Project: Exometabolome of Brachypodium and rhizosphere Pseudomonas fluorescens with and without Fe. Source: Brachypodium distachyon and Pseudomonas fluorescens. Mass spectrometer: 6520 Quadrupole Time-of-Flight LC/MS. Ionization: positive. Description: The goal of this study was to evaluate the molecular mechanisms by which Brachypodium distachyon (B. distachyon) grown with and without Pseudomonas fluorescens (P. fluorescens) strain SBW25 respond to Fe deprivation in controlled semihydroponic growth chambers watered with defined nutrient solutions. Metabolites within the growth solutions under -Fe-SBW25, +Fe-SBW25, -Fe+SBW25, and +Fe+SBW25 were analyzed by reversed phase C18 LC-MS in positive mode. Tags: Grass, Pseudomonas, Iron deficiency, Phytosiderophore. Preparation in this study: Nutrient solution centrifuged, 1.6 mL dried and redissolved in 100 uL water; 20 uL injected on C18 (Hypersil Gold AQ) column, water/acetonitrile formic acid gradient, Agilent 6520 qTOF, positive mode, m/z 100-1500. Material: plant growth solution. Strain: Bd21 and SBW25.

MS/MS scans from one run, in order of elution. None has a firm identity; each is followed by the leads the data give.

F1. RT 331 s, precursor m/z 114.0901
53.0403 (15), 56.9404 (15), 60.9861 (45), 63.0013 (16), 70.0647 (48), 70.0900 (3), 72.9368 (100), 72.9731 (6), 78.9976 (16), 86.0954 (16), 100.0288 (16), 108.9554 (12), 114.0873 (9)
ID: Tentative composition C6H12NO+. Some main peaks are unassigned, so the spectrum may be mixed.

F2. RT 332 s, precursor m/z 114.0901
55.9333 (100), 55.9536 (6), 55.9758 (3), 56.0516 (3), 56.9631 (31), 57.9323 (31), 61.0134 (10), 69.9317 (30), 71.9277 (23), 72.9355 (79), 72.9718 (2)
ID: Likely inorganic or metal-containing ion. Confidence 0.80.

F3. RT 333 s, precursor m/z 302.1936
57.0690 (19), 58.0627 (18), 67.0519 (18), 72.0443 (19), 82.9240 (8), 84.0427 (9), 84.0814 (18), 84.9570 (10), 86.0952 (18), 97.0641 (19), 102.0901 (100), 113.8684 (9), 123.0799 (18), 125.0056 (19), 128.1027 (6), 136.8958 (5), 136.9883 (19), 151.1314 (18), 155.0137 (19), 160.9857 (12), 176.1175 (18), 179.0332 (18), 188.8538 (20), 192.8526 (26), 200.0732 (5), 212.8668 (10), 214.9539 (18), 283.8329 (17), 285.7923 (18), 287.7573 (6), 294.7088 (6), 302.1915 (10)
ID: Tentative composition C15H28NO5+. A better scan would help confirm this.

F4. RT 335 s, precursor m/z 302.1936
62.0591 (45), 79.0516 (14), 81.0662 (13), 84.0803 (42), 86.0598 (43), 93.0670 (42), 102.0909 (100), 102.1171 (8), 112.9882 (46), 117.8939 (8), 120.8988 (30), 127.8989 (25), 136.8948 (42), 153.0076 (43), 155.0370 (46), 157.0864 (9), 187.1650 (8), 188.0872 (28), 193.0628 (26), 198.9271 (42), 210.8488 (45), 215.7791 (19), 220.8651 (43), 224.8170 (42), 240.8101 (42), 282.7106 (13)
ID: C15H28NO5+; most likely C15H27NO5 as [M+H]+. No structure assigned. Some main peaks are unassigned, so the spectrum may be mixed.

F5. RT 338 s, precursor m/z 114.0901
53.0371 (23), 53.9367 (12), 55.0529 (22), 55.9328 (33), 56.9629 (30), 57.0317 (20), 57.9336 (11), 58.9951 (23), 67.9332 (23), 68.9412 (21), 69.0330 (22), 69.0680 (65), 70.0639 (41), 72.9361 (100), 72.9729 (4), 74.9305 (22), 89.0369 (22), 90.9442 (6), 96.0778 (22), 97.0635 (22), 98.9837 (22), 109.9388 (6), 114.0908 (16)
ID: C6H12NO+; most likely C6H11NO as [M+H]+. No structure assigned. Some main peaks are unassigned, so the spectrum may be mixed.

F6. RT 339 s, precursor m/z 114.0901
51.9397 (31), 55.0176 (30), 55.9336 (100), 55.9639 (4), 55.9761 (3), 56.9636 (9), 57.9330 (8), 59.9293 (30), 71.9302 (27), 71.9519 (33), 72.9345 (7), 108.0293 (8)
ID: The ion is C6H12NO+. A better scan would help confirm this. Some main peaks are unassigned, so the spectrum may be mixed.

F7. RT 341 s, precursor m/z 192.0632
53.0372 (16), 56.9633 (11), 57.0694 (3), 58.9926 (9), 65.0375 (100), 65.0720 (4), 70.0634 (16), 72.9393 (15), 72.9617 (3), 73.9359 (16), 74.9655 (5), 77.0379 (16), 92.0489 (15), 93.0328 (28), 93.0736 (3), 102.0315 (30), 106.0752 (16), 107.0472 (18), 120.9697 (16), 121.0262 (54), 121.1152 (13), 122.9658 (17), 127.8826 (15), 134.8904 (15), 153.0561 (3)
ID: Tentative composition C10H10NO3+. A better scan would help confirm this.

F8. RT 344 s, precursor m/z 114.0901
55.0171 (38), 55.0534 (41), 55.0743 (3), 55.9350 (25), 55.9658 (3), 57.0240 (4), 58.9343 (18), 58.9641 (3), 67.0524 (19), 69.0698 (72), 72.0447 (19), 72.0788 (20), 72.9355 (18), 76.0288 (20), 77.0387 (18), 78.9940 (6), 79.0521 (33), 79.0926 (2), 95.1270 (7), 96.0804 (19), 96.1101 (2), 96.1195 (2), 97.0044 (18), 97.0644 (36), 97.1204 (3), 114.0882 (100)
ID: Precursor loses NH3 to 97.0644, H2O + NH3 to 79.0521, CH3NO to 69.0698, C3H9N to 55.0171. Formula candidates: C6H12NO+ (41% of fragment height). If C6H12NO+: peaks explained: 97.0644 C6H9O+, 96.0804 C6H10N+, 72.0447 C3H6NO+, 69.0698 C5H9+, 55.0534 C4H7+, 55.0171 C3H3O+.

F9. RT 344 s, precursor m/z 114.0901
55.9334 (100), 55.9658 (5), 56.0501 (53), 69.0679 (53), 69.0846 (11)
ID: Tentative composition C6H12NO+. A better scan would help confirm this. Some main peaks are unassigned, so the spectrum may be mixed.

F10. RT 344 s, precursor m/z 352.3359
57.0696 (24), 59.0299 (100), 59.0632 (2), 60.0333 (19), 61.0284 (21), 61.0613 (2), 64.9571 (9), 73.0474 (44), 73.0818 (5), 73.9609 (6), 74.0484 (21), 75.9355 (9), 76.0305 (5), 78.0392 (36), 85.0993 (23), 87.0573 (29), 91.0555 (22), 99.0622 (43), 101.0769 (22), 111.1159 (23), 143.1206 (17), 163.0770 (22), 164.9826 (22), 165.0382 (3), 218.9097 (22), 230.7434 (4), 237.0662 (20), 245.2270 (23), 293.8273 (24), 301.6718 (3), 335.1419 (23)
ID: Low-mass fragments fit 111.1159 C8H15+, 61.0284 C2H5O2+, 57.0696 C4H9+.

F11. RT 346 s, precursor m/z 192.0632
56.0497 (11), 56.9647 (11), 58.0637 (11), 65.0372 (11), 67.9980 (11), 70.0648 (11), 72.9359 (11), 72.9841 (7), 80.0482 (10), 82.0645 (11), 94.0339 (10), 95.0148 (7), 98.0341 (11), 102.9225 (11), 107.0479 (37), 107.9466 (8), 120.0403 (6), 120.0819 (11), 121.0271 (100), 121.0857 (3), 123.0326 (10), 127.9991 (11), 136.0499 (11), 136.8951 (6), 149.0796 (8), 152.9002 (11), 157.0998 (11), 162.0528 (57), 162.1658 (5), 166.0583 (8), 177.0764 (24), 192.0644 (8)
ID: C10H10NO3+; most likely C10H9NO3 as [M+H]+. No structure assigned. A better scan would help confirm this. Confidence 0.77.
Peak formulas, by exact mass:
- m/z 56.0497 C3H6N+ (C7H4O3 lost)
- m/z 65.0372 C5H5+ (C5H5NO3 lost)
- m/z 80.0482 C5H6N+ (C5H4O3 lost)
- m/z 107.0479 C7H7O+ (C3H3NO2 lost)
- m/z 121.0271 C7H5O2+ (C3H5NO lost)
- m/z 136.0499 C8H8O2+•
- m/z 162.0528 C9H8NO2+ (CH2O lost)
- m/z 192.0644 C10H10NO3+ (precursor)

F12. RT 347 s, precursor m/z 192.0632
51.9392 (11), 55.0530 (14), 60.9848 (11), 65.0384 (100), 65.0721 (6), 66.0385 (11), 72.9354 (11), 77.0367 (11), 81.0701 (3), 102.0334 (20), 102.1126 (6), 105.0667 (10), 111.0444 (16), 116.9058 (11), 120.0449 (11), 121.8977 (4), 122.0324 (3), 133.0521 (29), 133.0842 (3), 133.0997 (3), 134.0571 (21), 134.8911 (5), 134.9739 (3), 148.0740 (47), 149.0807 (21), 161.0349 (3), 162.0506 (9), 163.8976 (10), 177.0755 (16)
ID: C10H10NO3+; most likely C10H9NO3 as [M+H]+. No structure assigned. A better scan would help confirm this. Confidence 0.76.
Peak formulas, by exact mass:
- m/z 55.0530 C4H7+ (C6H3NO3 lost)
- m/z 65.0384 C5H5+ (C5H5NO3 lost)
- m/z 102.0334 C7H4N+ (C3H6O3 lost)
- m/z 133.0521 C8H7NO+•
- m/z 148.0740 C9H10NO+ (CO2 lost)

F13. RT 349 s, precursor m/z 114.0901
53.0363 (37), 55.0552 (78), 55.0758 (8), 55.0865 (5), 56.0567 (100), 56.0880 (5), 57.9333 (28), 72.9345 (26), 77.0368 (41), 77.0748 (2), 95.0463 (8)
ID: Tentative composition C6H12NO+. A better scan would help confirm this. Some main peaks are unassigned, so the spectrum may be mixed.

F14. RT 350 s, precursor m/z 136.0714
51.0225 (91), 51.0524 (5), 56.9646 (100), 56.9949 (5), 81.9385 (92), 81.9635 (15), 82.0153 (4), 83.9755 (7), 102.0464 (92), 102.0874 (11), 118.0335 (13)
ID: Tentative composition C6H11NNaO+. Another ion of the same compound would help confirm this. Some main peaks are unassigned, so the spectrum may be mixed.

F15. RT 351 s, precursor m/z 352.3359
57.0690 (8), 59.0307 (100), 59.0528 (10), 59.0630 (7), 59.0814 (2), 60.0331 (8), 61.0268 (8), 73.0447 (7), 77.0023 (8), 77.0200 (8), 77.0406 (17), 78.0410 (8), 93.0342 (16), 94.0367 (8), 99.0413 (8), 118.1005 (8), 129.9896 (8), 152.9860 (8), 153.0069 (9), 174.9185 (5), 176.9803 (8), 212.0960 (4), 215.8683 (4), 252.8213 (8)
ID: Low-mass fragments fit 61.0268 C2H5O2+, 57.0690 C4H9+.

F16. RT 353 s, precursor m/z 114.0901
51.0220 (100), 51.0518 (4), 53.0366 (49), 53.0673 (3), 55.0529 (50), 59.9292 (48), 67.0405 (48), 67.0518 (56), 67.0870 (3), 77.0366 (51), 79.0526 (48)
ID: C6H12NO+; most likely C6H11NO as [M+H]+. No structure assigned. Confidence 0.84.
Peak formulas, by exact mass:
- m/z 51.0220 C4H3+ (C2H9NO lost)
- m/z 55.0529 C4H7+ (C2H5NO lost)
- m/z 79.0526 C6H7+ (H2O + NH3 lost)
